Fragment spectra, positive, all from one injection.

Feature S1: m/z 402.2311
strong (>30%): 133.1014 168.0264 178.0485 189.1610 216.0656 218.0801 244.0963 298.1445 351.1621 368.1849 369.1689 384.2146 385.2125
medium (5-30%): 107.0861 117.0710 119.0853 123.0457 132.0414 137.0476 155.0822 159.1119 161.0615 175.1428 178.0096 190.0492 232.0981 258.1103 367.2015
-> Likely formula C23H31NO5 ([M+H]+, ion C23H32NO5+). Retention 5.8 min.
Possible structures for C23H31NO5 [M+H]+ (probability): Chartarlactam J, CC1CCC2C(C)(C)C(O)C(O)CC2(C)C12Cc1c(O)cc3c(c1O2)CN=C3O: 9%; Chartarutine E, CC(=CCCC1(C)C=Cc2c(cc3c(c2O)CNC3=O)O1)CCC(O)C(C)(C)O: 5%; Chartarutine F, CC(=CCCC1(C)C=Cc2c(O)cc3c(c2O1)CNC3=O)CCC(O)C(C)(C)O: 5%; something else: 81%
Peak formulas, by exact mass: 384.2146 C23H30NO4+ (H2O lost); 368.1849 C22H26NO4+ (CH6O lost); 298.1445 C18H20NO3+ (C5H12O2 lost); 258.1103 C15H16NO3+ (C8H16O2 lost); 244.0963 C14H14NO3+ (C9H18O2 lost); 218.0801 C12H12NO3+ (C11H20O2 lost); 216.0656 C12H10NO3+ (C11H22O2 lost); 190.0492 C10H8NO3+; 178.0485 C9H8NO3+; 137.0476 C7H7NO2+•; 133.1014 C10H13+; 119.0853 C9H11+; 107.0861 C8H11+

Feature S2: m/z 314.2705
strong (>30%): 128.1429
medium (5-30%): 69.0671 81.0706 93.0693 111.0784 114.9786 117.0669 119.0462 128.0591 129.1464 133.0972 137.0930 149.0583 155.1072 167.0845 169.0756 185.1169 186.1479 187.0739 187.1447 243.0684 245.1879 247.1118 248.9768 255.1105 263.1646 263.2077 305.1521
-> Tentative composition C18H36NO3+. Retention 5.8 min.
Peak formulas, by exact mass: 186.1479 C10H20NO2+ (C8H16O lost); 185.1169 C10H17O3+ (C8H19N lost); 155.1072 C9H15O2+ (C9H21NO lost); 128.1429 C8H18N+ (C10H18O3 lost); 93.0693 C7H9+; 81.0706 C6H9+

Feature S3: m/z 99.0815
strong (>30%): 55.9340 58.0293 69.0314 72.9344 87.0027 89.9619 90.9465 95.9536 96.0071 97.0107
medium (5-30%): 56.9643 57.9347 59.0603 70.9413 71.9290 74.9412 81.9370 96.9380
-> Formula: undetermined. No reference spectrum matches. Retention 6.0 min.

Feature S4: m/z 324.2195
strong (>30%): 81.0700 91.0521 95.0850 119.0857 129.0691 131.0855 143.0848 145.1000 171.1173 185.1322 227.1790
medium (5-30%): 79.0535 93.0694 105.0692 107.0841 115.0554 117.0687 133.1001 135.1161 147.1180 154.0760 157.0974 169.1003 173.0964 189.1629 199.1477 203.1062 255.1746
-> Tentative composition C18H30NO4+. Retention 6.0 min.
Peak formulas, by exact mass: 227.1790 C17H23+ (CH7NO4 lost); 199.1477 C15H19+ (C3H11NO4 lost); 189.1629 C14H21+ (C4H9NO4 lost); 173.0964 C12H13O+ (C6H17NO3 lost); 171.1173 C13H15+ (C5H15NO4 lost); 169.1003 C13H13+ (C5H17NO4 lost); 145.1000 C11H13+ (C7H17NO4 lost); 143.0848 C11H11+ (C7H19NO4 lost); 135.1161 C10H15+ (C8H15NO4 lost); 133.1001 C10H13+ (C8H17NO4 lost); 131.0855 C10H11+ (C8H19NO4 lost); 129.0691 C10H9+ (C8H21NO4 lost); 119.0857 C9H11+; 117.0687 C9H9+; 105.0692 C8H9+; 95.0850 C7H11+; 93.0694 C7H9+; 81.0700 C6H9+; 79.0535 C6H7+

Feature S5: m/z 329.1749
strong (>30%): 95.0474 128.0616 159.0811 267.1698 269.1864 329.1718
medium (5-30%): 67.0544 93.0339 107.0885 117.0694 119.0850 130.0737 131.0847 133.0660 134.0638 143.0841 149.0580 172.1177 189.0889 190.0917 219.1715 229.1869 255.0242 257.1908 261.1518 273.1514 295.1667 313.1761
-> Fragments with one fitting formula: 131.0847 C10H11+, 119.0850 C9H11+, 117.0694 C9H9+, 93.0339 C6H5O+, 67.0544 C5H7+. Formula: undetermined. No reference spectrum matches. Retention 6.0 min.

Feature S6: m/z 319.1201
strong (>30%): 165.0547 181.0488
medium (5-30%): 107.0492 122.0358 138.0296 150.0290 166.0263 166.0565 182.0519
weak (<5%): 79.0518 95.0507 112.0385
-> Fragments with one fitting formula: 150.0290 C6H4N3O2+. Formula: undetermined. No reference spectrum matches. Retention 6.1 min.

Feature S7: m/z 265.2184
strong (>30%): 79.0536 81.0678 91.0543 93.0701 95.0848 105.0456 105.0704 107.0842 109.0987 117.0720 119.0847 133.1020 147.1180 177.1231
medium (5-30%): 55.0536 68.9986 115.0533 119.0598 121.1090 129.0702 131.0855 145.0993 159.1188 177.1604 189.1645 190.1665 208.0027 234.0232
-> The ion is C17H29O2+. Retention 6.1 min.

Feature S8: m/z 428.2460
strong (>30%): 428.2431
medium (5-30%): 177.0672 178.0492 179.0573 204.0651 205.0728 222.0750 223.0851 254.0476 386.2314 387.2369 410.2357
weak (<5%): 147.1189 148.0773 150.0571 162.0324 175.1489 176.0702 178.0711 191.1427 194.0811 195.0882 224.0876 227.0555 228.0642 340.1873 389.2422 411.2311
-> Likely formula C25H33NO5 ([M+H]+, ion C25H34NO5+). Class: Isoindoles and derivatives. Retention 6.1 min.
Peak formulas, by exact mass: 428.2431 precursor; 386.2314 C23H32NO4+ (C2H2O lost); 228.0642 C13H10NO3+; 222.0750 C11H12NO4+; 205.0728 C11H11NO3+•; 204.0651 C11H10NO3+; 195.0882 C10H13NO3+•; 194.0811 C10H12NO3+; 191.1427 C13H19O+; 179.0573 C9H9NO3+•; 178.0492 C9H8NO3+; 176.0702 C10H10NO2+; 175.1489 C13H19+

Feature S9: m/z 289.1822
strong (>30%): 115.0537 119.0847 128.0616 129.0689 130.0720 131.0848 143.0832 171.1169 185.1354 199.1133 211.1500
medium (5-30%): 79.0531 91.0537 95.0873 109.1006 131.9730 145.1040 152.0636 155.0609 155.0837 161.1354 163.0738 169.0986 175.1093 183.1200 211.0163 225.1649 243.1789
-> Fragments with one fitting formula: 109.1006 C8H13+. Formula: undetermined. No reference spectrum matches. Retention 6.2 min.

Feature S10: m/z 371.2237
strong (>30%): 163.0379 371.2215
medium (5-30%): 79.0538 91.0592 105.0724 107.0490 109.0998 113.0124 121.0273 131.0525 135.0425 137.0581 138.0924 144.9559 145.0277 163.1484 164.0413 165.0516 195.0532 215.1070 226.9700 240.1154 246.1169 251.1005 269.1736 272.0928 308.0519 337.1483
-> Tentative composition C23H31O4+. Retention 6.2 min.
Peak formulas, by exact mass: 371.2215 precursor; 269.1736 C15H25O4+ (C8H6 lost); 215.1070 C14H15O2+ (C9H16O2 lost); 163.1484 C12H19+; 163.0379 C9H7O3+; 145.0277 C9H5O2+; 121.0273 C7H5O2+; 107.0490 C7H7O+; 79.0538 C6H7+

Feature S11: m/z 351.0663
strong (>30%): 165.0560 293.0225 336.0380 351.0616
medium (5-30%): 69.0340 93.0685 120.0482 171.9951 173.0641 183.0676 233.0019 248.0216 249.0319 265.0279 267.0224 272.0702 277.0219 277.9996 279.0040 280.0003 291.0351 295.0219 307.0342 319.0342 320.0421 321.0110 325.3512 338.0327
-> [M+H]+ of C17H15ClO6, probably griseophenone, COC1=CC(=O)C=C(C)C12Oc1c(Cl)c(OC)cc(OC)c1C2=O. Retention 6.2 min.

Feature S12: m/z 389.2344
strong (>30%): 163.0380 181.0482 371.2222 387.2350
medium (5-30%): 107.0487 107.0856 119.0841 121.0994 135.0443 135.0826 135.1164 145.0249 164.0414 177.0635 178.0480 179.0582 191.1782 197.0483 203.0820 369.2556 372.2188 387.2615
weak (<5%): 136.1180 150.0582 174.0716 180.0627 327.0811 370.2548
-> Likely formula C23H32O5 ([M+H]+, ion C23H33O5+). Retention 6.2 min.
Possible structures for C23H32O5 [M+H]+ (probability): Mer-NF5003E, CC1CCC2C(C)(C)C(O)CCC2(C)C12Cc1c(O)cc(CO)c(C=O)c1O2: 18%; CC1CCC2C(C)(C)C(O)CCC2(C)C12Cc1c(cc(CO)c(C=O)c1O)O2: 18%; Myrothecisin D, CC1CCC2C(=CCC(O)C2(C)C)C1(C)Cc1c(O)cc(CO)c(C=O)c1O: 10%; CC1CCC2C(C)(C)C(O)CCC2(C)C12Cc1c(O)cc3c(c1O2)OC(O)C3: 4%; CC1CCC2C(C)(C)C(O)CCC2(C)C12Cc1c(O)cc3c(c1O2)COC3O: 4%; something else: 46%
Peak formulas, by exact mass: 371.2222 C23H31O4+ (H2O lost); 191.1782 C14H23+ (C9H10O5 lost); 181.0482 C9H9O4+; 163.0380 C9H7O3+; 135.1164 C10H15+; 135.0443 C8H7O2+; 107.0856 C8H11+; 107.0487 C7H7O+

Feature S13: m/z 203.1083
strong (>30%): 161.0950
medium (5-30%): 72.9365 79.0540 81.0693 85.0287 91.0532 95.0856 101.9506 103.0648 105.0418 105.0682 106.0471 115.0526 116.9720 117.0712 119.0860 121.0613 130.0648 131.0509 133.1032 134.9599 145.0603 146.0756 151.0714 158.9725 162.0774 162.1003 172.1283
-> The ion is C13H15O2+. Retention 6.2 min.

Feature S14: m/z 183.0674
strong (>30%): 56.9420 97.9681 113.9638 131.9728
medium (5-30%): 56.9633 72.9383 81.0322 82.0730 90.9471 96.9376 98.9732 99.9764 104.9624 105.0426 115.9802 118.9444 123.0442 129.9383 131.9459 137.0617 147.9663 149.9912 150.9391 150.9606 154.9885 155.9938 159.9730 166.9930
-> Tentative composition C9H11O4+. Much of the strong signal is not assigned to this ion. Retention 6.2 min.

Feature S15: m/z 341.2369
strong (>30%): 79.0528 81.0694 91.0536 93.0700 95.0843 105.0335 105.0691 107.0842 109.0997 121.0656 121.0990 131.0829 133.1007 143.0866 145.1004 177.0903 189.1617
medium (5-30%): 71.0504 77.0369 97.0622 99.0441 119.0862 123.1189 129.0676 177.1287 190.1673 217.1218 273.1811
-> Fragments with one fitting formula: 133.1007 C10H13+, 121.0656 C8H9O+, 119.0862 C9H11+, 105.0691 C8H9+, 93.0700 C7H9+, 91.0536 C7H7+, 81.0694 C6H9+. Formula: undetermined. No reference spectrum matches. Retention 6.4 min.

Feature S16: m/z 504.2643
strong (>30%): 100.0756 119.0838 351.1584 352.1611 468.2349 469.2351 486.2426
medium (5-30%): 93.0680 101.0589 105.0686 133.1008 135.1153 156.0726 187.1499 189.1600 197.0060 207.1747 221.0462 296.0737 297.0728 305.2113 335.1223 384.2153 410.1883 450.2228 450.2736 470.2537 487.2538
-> Tentative composition C27H38NO8+. Retention 6.4 min.

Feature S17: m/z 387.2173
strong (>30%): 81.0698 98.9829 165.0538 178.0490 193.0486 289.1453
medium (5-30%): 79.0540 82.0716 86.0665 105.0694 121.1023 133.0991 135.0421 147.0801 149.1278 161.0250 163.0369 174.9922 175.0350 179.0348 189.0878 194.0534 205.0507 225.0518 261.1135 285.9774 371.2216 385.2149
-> Tentative composition C19H27N6O3+. Retention 6.7 min.
Possible structures for C19H26N6O3 [M+H]+ (probability): CCCCNc1ncc(-c2ccc(C(=O)O)nn2)c(NC2CCC(O)CC2)n1: 29%; something else: 71%
Peak formulas, by exact mass: 289.1453 C18H17N4+ (CH10N2O3 lost); 261.1135 C16H13N4+ (C3H14N2O3 lost); 225.0518 C12H7N3O2+•; 193.0486 C8H7N3O3+•; 189.0878 C8H9N6+ (C11H18O3 lost); 178.0490 C9H8NO3+; 165.0538 C9H9O3+; 149.1278 C6H17N2O2+; 147.0801 C10H11O+; 105.0694 C8H9+; 81.0698 C6H9+; 79.0540 C6H7+

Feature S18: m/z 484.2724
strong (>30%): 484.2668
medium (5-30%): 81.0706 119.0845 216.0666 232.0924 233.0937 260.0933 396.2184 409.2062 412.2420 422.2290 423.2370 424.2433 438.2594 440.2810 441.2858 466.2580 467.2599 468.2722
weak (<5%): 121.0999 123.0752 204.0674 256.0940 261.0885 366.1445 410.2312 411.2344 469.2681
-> Tentative composition C28H38NO6+. A better scan would help confirm this. Retention 6.7 min.

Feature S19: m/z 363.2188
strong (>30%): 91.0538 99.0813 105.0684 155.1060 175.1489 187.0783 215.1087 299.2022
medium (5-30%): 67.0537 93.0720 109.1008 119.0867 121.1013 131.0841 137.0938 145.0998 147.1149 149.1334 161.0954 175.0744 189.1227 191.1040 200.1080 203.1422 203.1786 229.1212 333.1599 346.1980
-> Tentative composition C21H31O5+. Retention 6.7 min.

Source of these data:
Organism: Stachybotrys
Instrument: Xevo G2 Q-Tof
Title: Stachybotrys at
Accession: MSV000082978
